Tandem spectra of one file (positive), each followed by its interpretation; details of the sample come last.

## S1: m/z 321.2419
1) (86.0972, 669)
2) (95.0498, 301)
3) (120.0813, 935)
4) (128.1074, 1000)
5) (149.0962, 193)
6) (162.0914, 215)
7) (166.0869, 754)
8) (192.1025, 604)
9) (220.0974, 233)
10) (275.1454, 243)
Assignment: Low-mass fragments fit 128.1074 C7H14NO+, 120.0813 C8H10N+, 95.0498 C6H7O+, 86.0972 C5H12N+. Possible markers: 120.0813 (phenylalanine immonium), 86.0972 (leucine or isoleucine immonium). No formula scored well. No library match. Elutes at 10.4 min.

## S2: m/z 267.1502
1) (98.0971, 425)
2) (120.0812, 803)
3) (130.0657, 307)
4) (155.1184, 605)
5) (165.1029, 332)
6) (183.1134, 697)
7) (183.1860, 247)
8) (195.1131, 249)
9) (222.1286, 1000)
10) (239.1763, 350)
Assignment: Low-mass fragments fit 130.0657 C9H8N+, 120.0812 C8H10N+, 98.0971 C6H12N+. Possible markers: 130.0657 (indole methylene), 120.0812 (phenylalanine immonium). No formula scored well. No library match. Elutes at 10.4 min.

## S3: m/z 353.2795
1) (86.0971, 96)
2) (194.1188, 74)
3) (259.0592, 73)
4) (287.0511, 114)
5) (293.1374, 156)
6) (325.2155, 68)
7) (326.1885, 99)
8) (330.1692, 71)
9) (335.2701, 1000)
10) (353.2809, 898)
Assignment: Best ion formula, uncertain: C20H37N2O3+. Elutes at 10.4 min.
Peak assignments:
  m/z 353.2809 precursor
  m/z 335.2701 C20H35N2O2+ (H2O lost)
  m/z 194.1188 C11H16NO2+
  m/z 86.0971 C5H12N+

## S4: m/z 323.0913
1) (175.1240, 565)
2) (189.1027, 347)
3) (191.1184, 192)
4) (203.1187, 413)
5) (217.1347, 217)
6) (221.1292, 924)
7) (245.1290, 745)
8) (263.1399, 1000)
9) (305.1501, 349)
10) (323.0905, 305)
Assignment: No formula scored well. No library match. Elutes at 10.4 min.

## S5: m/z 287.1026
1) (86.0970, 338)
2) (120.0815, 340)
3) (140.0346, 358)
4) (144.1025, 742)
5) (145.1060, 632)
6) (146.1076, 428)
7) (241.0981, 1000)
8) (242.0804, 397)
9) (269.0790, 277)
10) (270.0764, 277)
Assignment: Neutral losses: NH3 to 270.0764, CH2O2 to 241.0981. Low-mass fragments fit 144.1025 C7H14NO2+, 140.0346 C6H6NO3+, 120.0815 C8H10N+, 86.0970 C5H12N+. Possible markers: 120.0815 (phenylalanine immonium), 86.0970 (leucine or isoleucine immonium). No formula scored well. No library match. Elutes at 10.4 min.

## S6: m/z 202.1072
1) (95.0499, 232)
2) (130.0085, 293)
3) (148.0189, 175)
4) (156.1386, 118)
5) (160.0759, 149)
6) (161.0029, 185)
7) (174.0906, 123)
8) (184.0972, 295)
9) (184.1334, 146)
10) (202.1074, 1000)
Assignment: Best ion formula, uncertain: C9H16NO4+. Elutes at 10.4 min.

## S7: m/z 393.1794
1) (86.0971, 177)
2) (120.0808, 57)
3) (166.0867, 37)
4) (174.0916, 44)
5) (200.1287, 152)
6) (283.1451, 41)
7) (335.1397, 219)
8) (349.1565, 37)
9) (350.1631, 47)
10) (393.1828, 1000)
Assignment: Best ion formula, uncertain: C23H25N2O4+. Elutes at 10.4 min.
Peak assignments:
  m/z 393.1828 precursor
  m/z 350.1631 C21H22N2O3+•
  m/z 349.1565 C21H21N2O3+ (C2H4O lost)
  m/z 335.1397 C20H19N2O3+ (C3H6O lost)
  m/z 283.1451 C17H19N2O2+
  m/z 200.1287 C10H18NO3+
  m/z 174.0916 C11H12NO+
  m/z 166.0867 C9H12NO2+
  m/z 120.0808 C8H10N+
  m/z 86.0971 C5H12N+

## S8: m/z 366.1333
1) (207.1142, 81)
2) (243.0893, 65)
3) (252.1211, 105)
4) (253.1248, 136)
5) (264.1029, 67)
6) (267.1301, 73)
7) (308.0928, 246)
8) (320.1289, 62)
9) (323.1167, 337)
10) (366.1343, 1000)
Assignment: Best ion formula, uncertain: C21H20NO5+. Elutes at 10.4 min.
Peak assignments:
  m/z 366.1343 precursor
  m/z 323.1167 C19H17NO4+•
  m/z 320.1289 C20H18NO3+ (CH2O2 lost)
  m/z 308.0928 C18H14NO4+ (C3H6O lost)
  m/z 264.1029 C17H14NO2+
  m/z 243.0893 C14H13NO3+•

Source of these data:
Source given for the study: cereal vinegar sediment (food)
MS platform: Q Exactive HF-X
Sample metadata: material: cereal vinegar sediment; method: positive mode, HSS T3, Q Exactive HF-X; extract: 80% methanol
Study: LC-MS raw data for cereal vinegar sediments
